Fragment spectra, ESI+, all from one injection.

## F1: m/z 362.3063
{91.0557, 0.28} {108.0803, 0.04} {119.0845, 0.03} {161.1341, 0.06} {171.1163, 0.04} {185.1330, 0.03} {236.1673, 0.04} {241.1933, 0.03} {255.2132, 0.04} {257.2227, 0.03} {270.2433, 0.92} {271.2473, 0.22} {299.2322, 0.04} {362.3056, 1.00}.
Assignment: The ion is C23H40NO2+. A better scan would help confirm this. Elutes at 7.1 min.
Peaks: 108.0803 = C7H10N+; 270.2433 = C16H32NO2+ (C7H8 lost); 362.3056 = C23H40NO2+ (precursor)

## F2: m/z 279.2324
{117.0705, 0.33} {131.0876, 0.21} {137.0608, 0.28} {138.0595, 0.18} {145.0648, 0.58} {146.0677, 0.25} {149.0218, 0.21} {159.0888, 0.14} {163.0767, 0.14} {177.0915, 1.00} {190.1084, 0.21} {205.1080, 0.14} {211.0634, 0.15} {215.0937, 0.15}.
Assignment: Best ion formula, uncertain: C18H31O2+. A better scan would help confirm this. Some main peaks are unassigned, so the spectrum may be mixed. Elutes at 7.2 min.

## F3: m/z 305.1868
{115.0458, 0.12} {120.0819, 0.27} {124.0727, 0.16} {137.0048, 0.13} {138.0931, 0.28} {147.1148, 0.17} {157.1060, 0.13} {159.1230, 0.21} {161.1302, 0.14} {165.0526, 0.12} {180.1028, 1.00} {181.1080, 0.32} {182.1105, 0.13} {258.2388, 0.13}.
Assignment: Best ion formula, uncertain: C17H25N2O3+. Some main peaks are unassigned, so the spectrum may be mixed. Elutes at 7.0 min.

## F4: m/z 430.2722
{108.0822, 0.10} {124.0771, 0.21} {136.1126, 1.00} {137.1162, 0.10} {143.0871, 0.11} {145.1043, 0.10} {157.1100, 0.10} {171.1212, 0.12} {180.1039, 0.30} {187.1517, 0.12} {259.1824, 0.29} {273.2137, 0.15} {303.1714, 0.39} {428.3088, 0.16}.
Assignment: Fragments with one fitting formula: 136.1126 C9H14N+. Formula: undetermined. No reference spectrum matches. Elutes at 6.6 min.

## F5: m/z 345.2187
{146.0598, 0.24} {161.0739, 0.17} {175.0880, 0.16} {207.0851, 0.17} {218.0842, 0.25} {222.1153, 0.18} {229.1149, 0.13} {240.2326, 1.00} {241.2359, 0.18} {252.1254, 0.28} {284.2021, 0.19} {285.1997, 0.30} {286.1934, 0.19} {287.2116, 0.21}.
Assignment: Best ion formula, uncertain: C20H29N2O3+. A better scan would help confirm this. Some main peaks are unassigned, so the spectrum may be mixed. Elutes at 7.3 min.

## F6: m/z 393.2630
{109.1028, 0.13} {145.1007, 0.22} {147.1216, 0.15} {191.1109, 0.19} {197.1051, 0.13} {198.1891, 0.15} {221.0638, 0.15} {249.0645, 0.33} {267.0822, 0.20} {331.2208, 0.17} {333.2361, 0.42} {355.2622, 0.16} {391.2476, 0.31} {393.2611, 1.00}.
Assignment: Best ion formula, uncertain: C23H37O5+. A better scan would help confirm this. Some main peaks are unassigned, so the spectrum may be mixed. Elutes at 7.1 min.

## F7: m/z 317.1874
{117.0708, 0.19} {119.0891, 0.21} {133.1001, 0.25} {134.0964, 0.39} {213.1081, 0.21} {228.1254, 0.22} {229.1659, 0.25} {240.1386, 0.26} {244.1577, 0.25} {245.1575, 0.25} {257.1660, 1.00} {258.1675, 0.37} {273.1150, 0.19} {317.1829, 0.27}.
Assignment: Ion C18H25N2O3+, likely [M+H]+ of C18H24N2O3; structure open. Elutes at 6.8 min.

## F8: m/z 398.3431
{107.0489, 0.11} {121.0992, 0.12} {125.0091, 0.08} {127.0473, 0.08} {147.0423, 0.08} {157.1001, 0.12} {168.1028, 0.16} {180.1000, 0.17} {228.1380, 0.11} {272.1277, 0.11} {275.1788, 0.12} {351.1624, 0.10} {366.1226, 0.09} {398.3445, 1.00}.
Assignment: The ion is C27H44NO+. A better scan would help confirm this. Elutes at 6.6 min.

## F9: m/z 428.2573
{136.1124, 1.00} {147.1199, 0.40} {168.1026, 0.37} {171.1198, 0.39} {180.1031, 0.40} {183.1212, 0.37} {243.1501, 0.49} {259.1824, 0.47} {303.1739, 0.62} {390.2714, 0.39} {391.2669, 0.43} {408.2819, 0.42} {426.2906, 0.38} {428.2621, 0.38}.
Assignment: Fragments with one fitting formula: 136.1124 C9H14N+. Formula: undetermined. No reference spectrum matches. Elutes at 6.7 min.

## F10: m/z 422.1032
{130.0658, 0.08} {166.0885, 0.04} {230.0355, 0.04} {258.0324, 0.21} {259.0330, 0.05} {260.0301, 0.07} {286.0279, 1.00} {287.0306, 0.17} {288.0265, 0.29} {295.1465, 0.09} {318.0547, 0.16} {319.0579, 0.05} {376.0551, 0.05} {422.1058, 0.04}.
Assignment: Likely O-Des[2-aminoethyl]-O-carboxymethyl dehydroamlodipine, CCOC(=O)c1c(COCC(=O)O)nc(C)c(C(=O)OC)c1-c1ccccc1Cl (C20H20ClNO7, [M+H]+). Likely class: Benzene and substituted derivatives. Elutes at 6.9 min.
Peaks: 130.0658 = C9H8N+; 258.0324 = C14H9ClNO2+; 286.0279 = C15H9ClNO3+; 288.0265 = C11H11ClNO6+; 318.0547 = C16H13ClNO4+
Ranked candidates for C20H20ClNO7 [M+H]+: 85% O-Des[2-aminoethyl]-O-carboxymethyl dehydroamlodipine, CCOC(=O)c1c(COCC(=O)O)nc(C)c(C(=O)OC)c1-c1ccccc1Cl; 15% none of these

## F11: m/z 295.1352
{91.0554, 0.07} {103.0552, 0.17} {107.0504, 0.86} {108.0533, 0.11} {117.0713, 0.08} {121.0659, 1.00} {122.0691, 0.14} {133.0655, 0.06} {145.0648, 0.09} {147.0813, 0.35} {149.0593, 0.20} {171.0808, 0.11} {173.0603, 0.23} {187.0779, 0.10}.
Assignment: Ion C19H19O3+, likely [M+H]+ of C19H18O3; structure open. Elutes at 6.8 min.
Peaks: 91.0554 = C7H7+; 103.0552 = C8H7+; 107.0504 = C7H7O+; 121.0659 = C8H9O+; 133.0655 = C9H9O+; 145.0648 = C10H9O+; 147.0813 = C10H11O+; 149.0593 = C9H9O2+; 171.0808 = C12H11O+; 173.0603 = C11H9O2+

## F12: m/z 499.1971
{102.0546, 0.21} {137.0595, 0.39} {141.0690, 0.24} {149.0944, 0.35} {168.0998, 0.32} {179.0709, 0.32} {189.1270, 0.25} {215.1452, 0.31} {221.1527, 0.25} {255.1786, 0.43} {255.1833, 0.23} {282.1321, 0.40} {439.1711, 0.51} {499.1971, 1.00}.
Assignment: Best ion formula, uncertain: C25H32NaO9+. A better scan would help confirm this. Elutes at 6.8 min.

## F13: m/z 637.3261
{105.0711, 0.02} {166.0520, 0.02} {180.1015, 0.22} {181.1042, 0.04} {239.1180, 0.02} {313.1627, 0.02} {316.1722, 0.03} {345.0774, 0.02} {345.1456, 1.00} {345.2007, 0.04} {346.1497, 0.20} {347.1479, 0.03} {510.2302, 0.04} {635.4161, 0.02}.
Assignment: Best ion formula, uncertain: C34H45N4O8+. Elutes at 7.4 min.
Peaks: 180.1015 = C10H14NO2+; 345.1456 = C18H21N2O5+

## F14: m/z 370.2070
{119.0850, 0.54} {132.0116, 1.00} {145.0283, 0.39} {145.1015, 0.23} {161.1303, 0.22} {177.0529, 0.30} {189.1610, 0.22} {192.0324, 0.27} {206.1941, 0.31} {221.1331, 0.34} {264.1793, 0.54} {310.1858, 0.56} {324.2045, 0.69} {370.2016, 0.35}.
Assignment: Best ion formula, uncertain: C19H32NO4S+. A better scan would help confirm this. Elutes at 7.2 min.
Peaks: 119.0850 = C9H11+; 132.0116 = C4H6NO2S+; 145.0283 = C9H5O2+; 145.1015 = C11H13+; 192.0324 = C6H10NO4S+; 221.1331 = C17H17+; 264.1793 = C16H26NS+; 310.1858 = C17H28NO2S+ (C2H4O2 lost); 370.2016 = C19H32NO4S+ (precursor)

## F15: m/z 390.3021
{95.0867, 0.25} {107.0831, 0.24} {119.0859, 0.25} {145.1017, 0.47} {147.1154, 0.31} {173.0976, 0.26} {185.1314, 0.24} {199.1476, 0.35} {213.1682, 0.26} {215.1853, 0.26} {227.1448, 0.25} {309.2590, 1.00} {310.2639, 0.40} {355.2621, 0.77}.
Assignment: Best ion formula, uncertain: C24H40NO3+. Elutes at 7.0 min.

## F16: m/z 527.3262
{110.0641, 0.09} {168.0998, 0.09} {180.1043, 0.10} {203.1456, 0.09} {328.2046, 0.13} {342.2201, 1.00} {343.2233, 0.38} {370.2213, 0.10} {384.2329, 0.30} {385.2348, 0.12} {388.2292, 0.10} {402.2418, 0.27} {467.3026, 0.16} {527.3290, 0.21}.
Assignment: Best ion formula, uncertain: C29H43N4O5+. Elutes at 6.7 min.
Peaks: 384.2329 = C27H30NO+; 388.2292 = C26H30NO2+; 467.3026 = C27H39N4O3+ (C2H4O2 lost); 527.3290 = C29H43N4O5+ (precursor)

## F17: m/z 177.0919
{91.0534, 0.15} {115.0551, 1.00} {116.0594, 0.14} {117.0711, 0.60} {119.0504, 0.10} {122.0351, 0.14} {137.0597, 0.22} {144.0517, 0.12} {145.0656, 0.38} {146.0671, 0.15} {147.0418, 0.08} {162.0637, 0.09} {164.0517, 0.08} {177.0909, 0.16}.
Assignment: Best ion formula, uncertain: C11H13O2+. A better scan would help confirm this. Elutes at 7.1 min.
Peaks: 91.0534 = C7H7+ (C4H6O2 lost); 115.0551 = C9H7+ (C2H6O2 lost); 117.0711 = C9H9+ (C2H4O2 lost); 119.0504 = C8H7O+ (C3H6O lost); 137.0597 = C8H9O2+ (C3H4 lost); 145.0656 = C10H9O+ (CH4O lost); 177.0909 = C11H13O2+ (precursor)

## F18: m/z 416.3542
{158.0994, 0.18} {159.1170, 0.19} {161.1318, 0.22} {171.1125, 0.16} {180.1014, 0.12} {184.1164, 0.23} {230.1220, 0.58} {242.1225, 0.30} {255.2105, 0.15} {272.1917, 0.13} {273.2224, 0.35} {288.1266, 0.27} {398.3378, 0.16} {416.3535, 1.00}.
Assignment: Best ion formula, uncertain: C27H46NO2+. Elutes at 6.8 min.

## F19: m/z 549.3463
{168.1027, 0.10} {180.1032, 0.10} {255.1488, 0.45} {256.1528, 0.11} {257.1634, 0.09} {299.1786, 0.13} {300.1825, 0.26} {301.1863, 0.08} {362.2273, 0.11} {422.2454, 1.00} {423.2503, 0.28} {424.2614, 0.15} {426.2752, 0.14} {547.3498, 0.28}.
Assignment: Formula: undetermined. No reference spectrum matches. Elutes at 6.8 min.

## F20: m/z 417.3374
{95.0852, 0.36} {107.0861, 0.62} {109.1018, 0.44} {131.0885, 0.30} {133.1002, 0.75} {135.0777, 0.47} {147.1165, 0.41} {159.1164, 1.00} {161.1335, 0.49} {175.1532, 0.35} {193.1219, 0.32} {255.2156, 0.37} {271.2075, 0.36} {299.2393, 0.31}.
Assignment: The ion is C27H45O3+. Elutes at 7.3 min.

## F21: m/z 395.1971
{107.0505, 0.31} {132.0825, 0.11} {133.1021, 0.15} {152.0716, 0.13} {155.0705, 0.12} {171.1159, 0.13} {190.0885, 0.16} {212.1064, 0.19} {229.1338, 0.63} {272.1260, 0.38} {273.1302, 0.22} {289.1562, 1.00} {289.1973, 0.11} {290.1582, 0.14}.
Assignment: Best ion formula, uncertain: C23H27N2O4+. Elutes at 6.8 min.
Peaks: 133.1021 = C10H13+; 152.0716 = C8H10NO2+; 155.0705 = C8H11O3+; 171.1159 = C13H15+; 212.1064 = C14H14NO+; 229.1338 = C14H17N2O+; 289.1562 = C16H21N2O3+; 289.1973 = C22H25+

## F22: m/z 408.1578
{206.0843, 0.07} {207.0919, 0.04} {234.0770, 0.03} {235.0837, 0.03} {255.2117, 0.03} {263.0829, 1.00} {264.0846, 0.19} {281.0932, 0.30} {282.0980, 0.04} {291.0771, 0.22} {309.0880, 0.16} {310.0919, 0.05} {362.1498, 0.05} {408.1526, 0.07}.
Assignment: Ion C22H22N3O5+, likely [M+H]+ of C22H21N3O5; structure open. Elutes at 7.1 min.
Peaks: 207.0919 = C14H11N2+; 263.0829 = C16H11N2O2+; 281.0932 = C16H13N2O3+; 291.0771 = C17H11N2O3+; 309.0880 = C17H13N2O4+ (C5H9NO lost); 362.1498 = C21H20N3O3+ (CH2O2 lost); 408.1526 = C22H22N3O5+ (precursor)
Ranked candidates for C22H21N3O5 [M+H]+: 21% CC(C)C(NC(=O)c1cc2c([nH]c3ccccc32)c(-c2ccc(CO)o2)n1)C(=O)O (in silico); 79% none of these

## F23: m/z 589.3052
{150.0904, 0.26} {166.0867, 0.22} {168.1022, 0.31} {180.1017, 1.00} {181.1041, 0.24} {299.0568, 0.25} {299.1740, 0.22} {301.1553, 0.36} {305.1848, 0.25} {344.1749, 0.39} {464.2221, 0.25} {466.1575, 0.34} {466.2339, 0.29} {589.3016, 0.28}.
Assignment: Best ion formula, uncertain: C33H41N4O6+. Elutes at 6.7 min.
Peaks: 166.0867 = C9H12NO2+; 168.1022 = C9H14NO2+; 180.1017 = C10H14NO2+; 299.1740 = C18H23N2O2+; 301.1553 = C17H21N2O3+; 305.1848 = C17H25N2O3+; 344.1749 = C22H22N3O+; 464.2221 = C31H30NO3+; 466.2339 = C26H32N3O5+; 589.3016 = C33H41N4O6+ (precursor)
Ranked candidates for C33H40N4O6 [M+H]+: 32% C=CC1=C(C)C(CC2=NC(=Cc3[nH]c(CC4NC(=O)C(C)=C4CC)c(C)c3CCC(=O)O)C(CCC(=O)O)=C2C)NC1=O; 3% CCC1=C(C)C(=Cc2[nH]c(Cc3[nH]c(C=C4NC(=O)C(C)=C4CC)c(C)c3CCC(=O)O)c(CCC(=O)O)c2C)NC1=O; 65% none of these

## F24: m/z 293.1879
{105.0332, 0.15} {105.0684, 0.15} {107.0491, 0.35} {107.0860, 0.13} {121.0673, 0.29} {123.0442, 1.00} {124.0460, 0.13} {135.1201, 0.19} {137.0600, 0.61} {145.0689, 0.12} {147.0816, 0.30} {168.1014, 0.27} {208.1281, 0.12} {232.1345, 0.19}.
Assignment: Best ion formula, uncertain: C16H25N2O3+. A better scan would help confirm this. Elutes at 7.1 min.
Peaks: 105.0332 = C7H5O+; 107.0491 = C7H7O+; 107.0860 = C8H11+; 123.0442 = C7H7O2+; 137.0600 = C8H9O2+; 147.0816 = C10H11O+; 168.1014 = C9H14NO2+; 232.1345 = C14H18NO2+ (C2H7NO lost)

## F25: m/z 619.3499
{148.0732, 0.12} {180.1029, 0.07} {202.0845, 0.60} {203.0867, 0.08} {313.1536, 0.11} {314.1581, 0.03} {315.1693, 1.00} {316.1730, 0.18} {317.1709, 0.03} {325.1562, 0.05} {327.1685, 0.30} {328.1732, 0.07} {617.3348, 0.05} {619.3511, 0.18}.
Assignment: Likely Stercobilinogen, CCC1C(=O)NC(Cc2[nH]c(Cc3[nH]c(CC4NC(=O)C(C)C4CC)c(C)c3CCC(=O)O)c(CCC(=O)O)c2C)C1C (C33H48N4O6, [M+Na]+). Elutes at 7.4 min.
Peaks: 148.0732 = C7H11NNaO+; 180.1029 = C10H14NO2+; 202.0845 = C10H13NNaO2+; 619.3511 = C33H48N4NaO6+ (precursor)
Ranked candidates for C33H48N4O6 [M+Na]+: 75% Stercobilinogen, CCC1C(=O)NC(Cc2[nH]c(Cc3[nH]c(CC4NC(=O)C(C)C4CC)c(C)c3CCC(=O)O)c(CCC(=O)O)c2C)C1C; 25% none of these

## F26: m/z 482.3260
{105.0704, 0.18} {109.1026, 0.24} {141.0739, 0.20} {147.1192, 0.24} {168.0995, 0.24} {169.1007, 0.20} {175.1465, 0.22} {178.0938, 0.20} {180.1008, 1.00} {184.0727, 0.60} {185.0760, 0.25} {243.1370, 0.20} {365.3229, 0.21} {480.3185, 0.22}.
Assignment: Best ion formula, uncertain: C23H49NO7P+. This spectrum alone may not be enough to confirm it. Elutes at 6.7 min.

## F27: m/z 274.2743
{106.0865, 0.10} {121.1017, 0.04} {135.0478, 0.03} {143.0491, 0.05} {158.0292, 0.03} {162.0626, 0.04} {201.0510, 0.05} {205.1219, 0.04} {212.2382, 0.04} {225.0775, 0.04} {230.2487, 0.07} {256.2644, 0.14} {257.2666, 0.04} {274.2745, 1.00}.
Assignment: The ion is C16H36NO2+. Elutes at 7.0 min.

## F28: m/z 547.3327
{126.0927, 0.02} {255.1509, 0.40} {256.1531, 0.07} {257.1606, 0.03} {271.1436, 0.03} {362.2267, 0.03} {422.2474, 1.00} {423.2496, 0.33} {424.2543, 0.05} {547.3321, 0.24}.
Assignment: Ion C32H43N4O4+, likely [M+H]+ of C32H42N4O4; structure open. Likely class: Tetrapyrroles and derivatives. Elutes at 6.9 min.
Peaks: 255.1509 = C16H19N2O+; 422.2474 = C30H32NO+; 547.3321 = C32H43N4O4+ (precursor)

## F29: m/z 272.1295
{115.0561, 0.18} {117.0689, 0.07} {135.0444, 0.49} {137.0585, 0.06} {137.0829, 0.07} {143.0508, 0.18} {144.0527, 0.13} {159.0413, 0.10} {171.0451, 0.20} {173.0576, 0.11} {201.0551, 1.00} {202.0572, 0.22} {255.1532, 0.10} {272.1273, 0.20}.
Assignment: The ion is C16H18NO3+. Likely class: Benzodioxoles. A better scan would help confirm this. Elutes at 6.9 min.
Peaks: 117.0689 = C9H9+; 135.0444 = C8H7O2+; 171.0451 = C11H7O2+; 201.0551 = C12H9O3+ (C4H9N lost); 272.1273 = C16H18NO3+ (precursor)

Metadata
Source: Homo sapiens
Acquired on: maXis
Study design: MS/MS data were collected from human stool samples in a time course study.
Material: stool
Method: maXis instrument, MS/MS
Dataset: Human Stool Study from Human Stool
